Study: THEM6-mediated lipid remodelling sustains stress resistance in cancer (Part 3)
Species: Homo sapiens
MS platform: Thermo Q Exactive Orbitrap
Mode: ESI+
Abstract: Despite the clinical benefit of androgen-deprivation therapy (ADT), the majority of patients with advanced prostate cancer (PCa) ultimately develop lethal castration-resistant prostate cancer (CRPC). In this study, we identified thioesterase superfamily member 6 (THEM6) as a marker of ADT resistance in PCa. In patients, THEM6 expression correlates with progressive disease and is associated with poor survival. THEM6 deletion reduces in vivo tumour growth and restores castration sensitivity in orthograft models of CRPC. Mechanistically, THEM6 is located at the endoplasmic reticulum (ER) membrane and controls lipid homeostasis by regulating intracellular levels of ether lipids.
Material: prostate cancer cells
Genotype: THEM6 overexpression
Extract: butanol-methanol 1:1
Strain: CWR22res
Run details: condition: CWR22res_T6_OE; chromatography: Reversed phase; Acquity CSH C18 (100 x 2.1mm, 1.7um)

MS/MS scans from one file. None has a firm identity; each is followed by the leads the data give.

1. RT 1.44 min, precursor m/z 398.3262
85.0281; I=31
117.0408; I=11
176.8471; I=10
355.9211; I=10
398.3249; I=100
Best ion formula, uncertain: C23H44NO4+. Likely class: Fatty Acyls. (p = 0.81).
Assigned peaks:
398.3249 = C23H44NO4+ precursor
85.0281 = C4H5O2+

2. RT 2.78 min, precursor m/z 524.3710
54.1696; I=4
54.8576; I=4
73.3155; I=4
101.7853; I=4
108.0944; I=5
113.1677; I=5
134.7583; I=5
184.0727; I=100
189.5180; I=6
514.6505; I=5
Ion formula C26H55NO7P+; adduct and structure open. Likely class: Glycerophospholipids. (p = 1.00).
Assigned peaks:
184.0727 = C5H15NO4P+

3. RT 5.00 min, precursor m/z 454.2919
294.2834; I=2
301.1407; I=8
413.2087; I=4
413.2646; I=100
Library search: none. Ranked ion formulas (unconfirmed): C21H45NO7P+, score 0.38.

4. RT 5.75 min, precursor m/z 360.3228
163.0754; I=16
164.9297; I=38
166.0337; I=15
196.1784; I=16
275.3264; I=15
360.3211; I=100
Ion formula C22H43NNaO+; adduct and structure open. This ion alone may not settle the call.

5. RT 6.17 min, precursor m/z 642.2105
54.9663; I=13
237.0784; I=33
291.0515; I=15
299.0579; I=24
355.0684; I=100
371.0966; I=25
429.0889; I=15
Likely siloxane background ion. (p = 0.95)

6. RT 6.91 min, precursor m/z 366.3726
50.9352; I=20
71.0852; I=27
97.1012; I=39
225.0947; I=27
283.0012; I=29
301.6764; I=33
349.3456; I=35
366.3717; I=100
Ion formula C24H48NO+; adduct and structure open.

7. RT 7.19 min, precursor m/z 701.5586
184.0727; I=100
Lipid SM 34:2;O2 (C39H77N2O6P, [M+H]+); chains and positions are not fixed. (p = 0.95).
Assigned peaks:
184.0727 = C5H15NO4P+

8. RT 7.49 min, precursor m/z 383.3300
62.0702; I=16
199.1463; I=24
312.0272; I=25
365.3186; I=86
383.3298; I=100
C27H43O+; most likely C27H42O as [M+H]+. No structure assigned. Likely class: Steroids and steroid derivatives. (p = 0.77).
Assigned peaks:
383.3298 = C27H43O+ precursor
365.3186 = C27H41+ loss of H2O
Structure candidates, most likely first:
7-dehydrodesmosterol, CC(C)=CCCC(C)C1CCC2C3=CC=C4CC(O)CCC4(C)C3CCC21C as [M+H]+ (0.41)
cholesta-5,7-dien-3beta,25-diol, CC(CCCC(C)(C)O)C1CCC2C3=CC=C4CC(O)CCC4(C)C3CCC21C as [M+H-H2O]+ (0.11)
CC(C)CCCC(C)C1CCC2C3=CC=C4CC(O)CCC4(C)C3=CCC21C as [M+H]+ (0.06)
CC(CC1CCCC1)C1CCC2C3=CC=C4CC(O)CCC4(C)C3CCC21C as [M+H]+ (0.04)
other (0.38)

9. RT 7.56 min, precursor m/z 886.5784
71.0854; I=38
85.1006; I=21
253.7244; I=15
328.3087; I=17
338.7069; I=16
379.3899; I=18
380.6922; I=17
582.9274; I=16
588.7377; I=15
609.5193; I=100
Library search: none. No formula scored well.

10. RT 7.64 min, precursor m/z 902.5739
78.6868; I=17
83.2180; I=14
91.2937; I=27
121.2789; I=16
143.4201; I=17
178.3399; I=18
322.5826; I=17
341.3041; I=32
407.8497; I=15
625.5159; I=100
Probably PI 38:5, C47H81O13P, as [M+NH4]+. Much of the strong signal is not assigned to this ion.

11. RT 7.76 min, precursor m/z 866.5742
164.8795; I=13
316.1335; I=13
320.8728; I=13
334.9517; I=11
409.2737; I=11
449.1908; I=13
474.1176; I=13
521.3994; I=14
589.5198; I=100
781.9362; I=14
Best ion formula, uncertain: C44H85NO13P+. (p = 0.71).
Assigned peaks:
589.5198 = C41H67NO+•
521.3994 = C31H56NO3P+•
449.1908 = C20H34O9P+
409.2737 = C27H37O3+

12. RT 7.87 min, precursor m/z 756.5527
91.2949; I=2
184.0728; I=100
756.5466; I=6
C42H79NO8P+; most likely C42H78NO8P as [M+H]+. No structure assigned. A better scan would help confirm this. (p = 0.82).
Assigned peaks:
756.5466 = C42H79NO8P+ precursor
184.0728 = C5H15NO4P+

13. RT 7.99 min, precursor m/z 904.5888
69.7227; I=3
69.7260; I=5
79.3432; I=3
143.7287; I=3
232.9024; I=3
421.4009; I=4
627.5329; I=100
C47H87NO13P+; most likely C47H83O13P as [M+NH4]+. No structure assigned. (p = 0.81).
Assigned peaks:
627.5329 = C41H71O4+

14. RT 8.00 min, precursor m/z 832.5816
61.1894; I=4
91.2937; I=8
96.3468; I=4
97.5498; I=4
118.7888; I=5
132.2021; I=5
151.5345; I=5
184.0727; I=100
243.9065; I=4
Probably PC 40:7, C48H82NO8P, as [M+H]+. A better scan would help confirm this. (p = 0.87).
Assigned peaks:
184.0727 = C5H15NO4P+

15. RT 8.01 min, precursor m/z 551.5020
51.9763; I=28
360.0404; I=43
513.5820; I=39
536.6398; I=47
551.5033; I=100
Likely inorganic or metal-containing ion. (p = 0.65)
